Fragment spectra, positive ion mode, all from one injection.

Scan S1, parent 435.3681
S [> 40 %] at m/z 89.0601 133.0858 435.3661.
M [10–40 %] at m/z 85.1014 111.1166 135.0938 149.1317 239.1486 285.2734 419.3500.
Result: Ion formula probably C24H51O6+. A better scan would help confirm this. It comes off at 7.7 min.

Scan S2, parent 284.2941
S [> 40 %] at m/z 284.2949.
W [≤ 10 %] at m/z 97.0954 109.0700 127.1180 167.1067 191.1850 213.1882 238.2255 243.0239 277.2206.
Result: Ion formula probably C18H38NO+. A better scan would help confirm this. It comes off at 8.2 min.

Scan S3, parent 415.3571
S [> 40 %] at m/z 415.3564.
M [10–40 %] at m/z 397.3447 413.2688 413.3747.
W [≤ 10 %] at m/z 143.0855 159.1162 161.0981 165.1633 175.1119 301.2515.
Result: Ion formula probably C28H47O2+. It comes off at 8.7 min.

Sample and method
Listed for the study as a whole: Homo sapiens, environmental samples
Acquired on: maXis
Preparation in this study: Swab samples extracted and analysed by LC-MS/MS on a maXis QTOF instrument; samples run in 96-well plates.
Material: house wall surface
Data set: Amazon skin and environmental samples
